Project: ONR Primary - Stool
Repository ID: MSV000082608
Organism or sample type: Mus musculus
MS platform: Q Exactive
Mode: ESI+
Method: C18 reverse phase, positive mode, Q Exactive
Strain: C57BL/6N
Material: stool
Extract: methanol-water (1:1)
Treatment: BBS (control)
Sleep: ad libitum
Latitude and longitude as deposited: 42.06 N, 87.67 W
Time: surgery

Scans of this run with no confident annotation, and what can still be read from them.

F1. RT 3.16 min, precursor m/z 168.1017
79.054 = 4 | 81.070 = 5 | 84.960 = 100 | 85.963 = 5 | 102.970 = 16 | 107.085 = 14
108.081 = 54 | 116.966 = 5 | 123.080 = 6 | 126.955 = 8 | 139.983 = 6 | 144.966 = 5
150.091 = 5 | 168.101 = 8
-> Ion formula probably C9H14NO2+. Some main peaks are unassigned, so the spectrum may be mixed.

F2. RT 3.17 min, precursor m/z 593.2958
140.070 = 10 C7H10NO2+ | 148.075 = 29 C9H10NO+ | 164.070 = 46 C9H10NO2+ | 166.086 = 43 C9H12NO2+ | 271.855 = 4 | 287.138 = 21 C16H19N2O3+
307.164 = 18 C16H23N2O4+ | 311.138 = 81 C18H19N2O3+ | 311.771 = 4 | 312.143 = 22 | 313.153 = 19 C15H23NO6+• | 452.217 = 100 C25H30N3O5+
453.223 = 10
-> C32H41N4O7+; most likely C32H40N4O7 as [M+H]+. No structure assigned. Class: Tetrapyrroles and derivatives.

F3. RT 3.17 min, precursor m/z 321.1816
55.055 = 9 C4H7+ | 83.086 = 16 C6H11+ | 84.081 = 5 C5H10N+ | 108.081 = 9 C7H10N+ | 126.091 = 25 C7H12NO+ | 146.060 = 10 C9H8NO+
178.086 = 17 C10H12NO2+ | 196.097 = 100 C10H14NO3+ | 233.164 = 4 C14H21N2O+ (loss of C3H4O3) | 261.159 = 9 C15H21N2O2+ (loss of C2H4O2) | 303.167 = 8 | 321.180 = 38 precursor
-> Ion formula probably C17H25N2O4+.

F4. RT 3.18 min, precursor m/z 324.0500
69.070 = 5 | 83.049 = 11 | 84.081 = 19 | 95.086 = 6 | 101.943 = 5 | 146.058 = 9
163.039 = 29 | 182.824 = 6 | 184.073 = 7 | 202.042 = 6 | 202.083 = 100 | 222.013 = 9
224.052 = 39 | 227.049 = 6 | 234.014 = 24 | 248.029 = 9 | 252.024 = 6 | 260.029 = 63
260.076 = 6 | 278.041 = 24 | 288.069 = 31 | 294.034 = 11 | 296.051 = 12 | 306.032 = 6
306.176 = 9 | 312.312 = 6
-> Low-mass fragments fit 95.086 C7H11+, 84.081 C5H10N+, 83.049 C5H7O+, 69.070 C5H9+. Formula: undetermined. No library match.

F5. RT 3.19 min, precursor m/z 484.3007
70.065 = 4 C4H8N+ | 77.949 = 3 | 79.937 = 3 | 83.086 = 4 C6H11+ | 84.081 = 12 C5H10N+ | 86.097 = 3 C5H12N+
95.061 = 4 C5H7N2+ | 95.086 = 5 C7H11+ | 110.071 = 55 C5H8N3+ | 111.074 = 3 | 129.970 = 3 | 144.158 = 3
156.077 = 40 C6H10N3O2+ | 236.175 = 4 C13H22N3O+ | 386.769 = 3 | 438.293 = 6 | 439.706 = 3 | 443.087 = 4
484.301 = 100 precursor
-> C24H42N3O7+; most likely C24H41N3O7 as [M+H]+. No structure assigned.
Ranked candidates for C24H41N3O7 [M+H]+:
- 0.11 CC(CCCCCCCCCC(=O)NC(Cc1cnc[nH]1)C(=O)O)OC1OC(C)C(O)CC1O (in silico)
- 0.89 not listed

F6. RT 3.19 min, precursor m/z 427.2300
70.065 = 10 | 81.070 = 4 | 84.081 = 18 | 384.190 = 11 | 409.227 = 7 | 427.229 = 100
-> Low-mass fragments fit 84.081 C5H10N+, 81.070 C6H9+, 70.065 C4H8N+. Formula: undetermined. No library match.

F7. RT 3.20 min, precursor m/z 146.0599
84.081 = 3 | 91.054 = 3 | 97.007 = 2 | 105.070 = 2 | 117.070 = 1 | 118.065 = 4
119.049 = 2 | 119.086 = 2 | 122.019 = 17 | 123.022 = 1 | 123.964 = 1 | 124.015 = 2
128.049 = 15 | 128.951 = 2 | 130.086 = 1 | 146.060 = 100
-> Ion formula C9H8NO+; adduct and structure open.

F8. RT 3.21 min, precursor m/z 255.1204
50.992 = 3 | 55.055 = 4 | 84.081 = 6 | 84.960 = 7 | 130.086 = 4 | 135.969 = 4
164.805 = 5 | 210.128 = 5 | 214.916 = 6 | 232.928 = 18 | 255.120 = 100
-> Likely inorganic or metal-containing ion. This scan alone may not settle the call.

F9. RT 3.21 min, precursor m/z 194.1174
58.066 = 19 C3H8N+ | 71.952 = 4 | 107.049 = 5 C7H7O+ (loss of C4H9NO) | 135.044 = 66 C8H7O2+ (loss of C3H9N) | 171.038 = 6 | 194.117 = 100 precursor
-> Tentatively (4-carboxyphenyl)methyl-trimethylazanium, C[N+](C)(C)Cc1ccc(C(=O)O)cc1 or a related isomer (C11H16NO2, [M]+).
Ranked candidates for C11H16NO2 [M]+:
- 0.48 (4-carboxyphenyl)methyl-trimethylazanium, C[N+](C)(C)Cc1ccc(C(=O)O)cc1
- 0.06 (3-carboxyphenyl)methyl-trimethylazanium, C[N+](C)(C)Cc1cccc(C(=O)O)c1
- 0.46 not listed

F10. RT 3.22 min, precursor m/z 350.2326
69.070 = 2 C5H9+ | 84.081 = 11 C5H10N+ | 93.070 = 2 C7H9+ | 95.085 = 4 C7H11+ | 113.016 = 10 | 121.100 = 2 C9H13+
122.096 = 3 C8H12N+ | 162.091 = 4 C10H12NO+ | 182.776 = 2 | 190.121 = 2 | 288.195 = 17 C18H26NO2+ (loss of C2H6O2) | 289.178 = 4 C18H25O3+ (loss of C2H7NO)
290.182 = 4 | 306.205 = 3 C18H28NO3+ (loss of C2H4O) | 333.169 = 2 | 333.207 = 7 C20H29O4+ (loss of NH3) | 350.233 = 100 precursor
-> Ion formula probably C20H32NO4+. This scan alone may not settle the call.
Ranked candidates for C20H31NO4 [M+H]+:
- 0.14 CCCOCc1cc(C(=O)CC)ccc1OCC(O)CN1CCCC1
- 0.03 CC(=O)OC1C2CC(C)CC34C2CCCN3CCCC4C1OC(C)=O
- 0.83 not listed

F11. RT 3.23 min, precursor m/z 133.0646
72.937 = 9 | 79.054 = 4 C6H7+ (loss of C3H2O) | 86.096 = 5 | 91.054 = 14 C7H7+ (loss of C2H2O) | 105.070 = 64 C8H9+ (loss of CO) | 133.065 = 100 precursor
-> Ion formula C9H9O+; adduct and structure open. This scan alone may not settle the call.
Ranked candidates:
- 0.05 indan-2-one, O=C1Cc2ccccc2C1 as [M+H]+
- 0.05 Phenylacetylcarbinol, CC(=O)C(O)c1ccccc1 as [M+H-H2O]+
- 0.90 not listed

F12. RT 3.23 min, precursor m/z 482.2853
70.065 = 7 C4H8N+ | 84.081 = 6 C5H10N+ | 98.856 = 4 | 110.071 = 41 C5H8N3+ | 114.045 = 5 C9H6+• | 136.855 = 5
156.077 = 30 C6H10N3O2+ | 166.204 = 5 | 436.279 = 9 C23H38N3O5+ (loss of CH2O2) | 482.285 = 100 precursor
-> C24H40N3O7+; most likely C24H39N3O7 as [M+H]+. No structure assigned. This scan alone may not settle the call.

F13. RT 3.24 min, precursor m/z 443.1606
57.070 = 15 C4H9+ | 85.065 = 8 C5H9O+ | 99.055 = 4 C4H7N2O+ | 142.086 = 13 C7H12NO2+ | 159.059 = 23 C6H11N2OS+ | 183.042 = 7 C5H12O5P+
184.097 = 14 C9H14NO3+ | 243.116 = 10 C11H19N2O2S+ | 261.126 = 48 C11H21N2O3S+ | 299.140 = 4 C15H24O4P+ | 345.184 = 100 C16H29N2O4S+ (loss of H3PO4) | 346.188 = 13
359.104 = 9 C11H24N2O7PS+ (loss of C5H8O)
-> C16H32N2O8PS+; most likely C16H31N2O8PS as [M+H]+. No structure assigned.
Ranked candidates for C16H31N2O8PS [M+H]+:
- 0.06 CC(C)CC(=O)SCCNC(=O)CCNC(=O)C(O)C(C)(C)COP(=O)(O)O (in silico)
- 0.04 CCC(C)C(=O)SCCNC(=O)CCNC(=O)C(O)C(C)(C)COP(=O)(O)O (in silico)
- 0.03 CCCCC(=O)SCCNC(=O)CCNC(=O)C(O)C(C)(C)COP(=O)(O)O (in silico)
- 0.87 not listed

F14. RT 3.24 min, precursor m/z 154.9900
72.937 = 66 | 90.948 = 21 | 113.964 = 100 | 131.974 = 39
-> Likely inorganic or metal-containing ion.

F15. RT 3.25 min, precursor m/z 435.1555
59.075 = 1 | 70.065 = 2 C4H8N+ | 72.081 = 1 C4H10N+ | 84.081 = 2 C5H10N+ | 86.096 = 2 C5H12N+ | 87.044 = 1 C4H7O2+
114.038 = 1 | 119.877 = 1 | 120.080 = 2 C8H10N+ | 170.940 = 1 | 305.092 = 12 C13H18N2NaO3S+ | 361.084 = 1
417.146 = 3 C19H26N2NaO5S+ (loss of H2O) | 435.155 = 100 precursor
-> C19H28N2NaO6S+; most likely C19H28N2O6S as [M+Na]+. No structure assigned.
Ranked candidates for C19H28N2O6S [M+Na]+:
- 0.17 CC(C)(CO)C(O)C(=O)NCCC(=O)NCCSC(=O)C(O)c1ccccc1 (in silico)
- 0.05 CC(C)(CO)C(O)C(=O)NCCC(=O)NCCSC(=O)Cc1ccc(O)cc1 (in silico)
- 0.78 not listed

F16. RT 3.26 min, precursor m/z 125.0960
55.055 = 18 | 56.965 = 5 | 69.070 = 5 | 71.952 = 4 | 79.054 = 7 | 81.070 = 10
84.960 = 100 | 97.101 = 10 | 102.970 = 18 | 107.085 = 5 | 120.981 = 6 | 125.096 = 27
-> C8H13O+; most likely C8H12O as [M+H]+. No structure assigned. Some main peaks are unassigned, so the spectrum may be mixed.

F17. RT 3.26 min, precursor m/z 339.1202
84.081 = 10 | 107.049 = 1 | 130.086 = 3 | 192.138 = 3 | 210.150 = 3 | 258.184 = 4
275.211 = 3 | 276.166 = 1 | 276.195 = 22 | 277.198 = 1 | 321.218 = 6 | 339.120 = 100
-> Low-mass fragments fit 130.086 C6H12NO2+, 84.081 C5H10N+. Formula: undetermined. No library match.

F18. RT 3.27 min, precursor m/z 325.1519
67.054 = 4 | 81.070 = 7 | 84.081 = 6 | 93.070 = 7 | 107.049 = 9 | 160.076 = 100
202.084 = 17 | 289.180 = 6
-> Low-mass fragments fit 107.049 C7H7O+, 93.070 C7H9+, 84.081 C5H10N+, 81.070 C6H9+. Formula: undetermined. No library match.

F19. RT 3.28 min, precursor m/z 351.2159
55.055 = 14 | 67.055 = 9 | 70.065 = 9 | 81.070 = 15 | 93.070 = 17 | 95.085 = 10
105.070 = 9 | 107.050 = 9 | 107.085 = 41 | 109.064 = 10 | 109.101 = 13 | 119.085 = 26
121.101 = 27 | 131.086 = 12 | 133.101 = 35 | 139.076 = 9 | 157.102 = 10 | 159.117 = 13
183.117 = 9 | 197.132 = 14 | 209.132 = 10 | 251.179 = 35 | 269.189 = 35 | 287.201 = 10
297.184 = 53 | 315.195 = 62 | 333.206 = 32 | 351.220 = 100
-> Neutral losses: H2O to 333.206, 2 H2O to 315.195, 3 H2O to 297.184. Low-mass fragments fit 159.117 C12H15+, 157.102 C12H13+, 133.101 C10H13+, 131.086 C10H11+, 121.101 C9H13+, 119.085 C9H11+, 109.101 C8H13+, 107.085 C8H11+, 107.050 C7H7O+, 105.070 C8H9+, 95.085 C7H11+, 93.070 C7H9+, 81.070 C6H9+, 70.065 C4H8N+, 67.055 C5H7+, 55.055 C4H7+. Formula: undetermined. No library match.
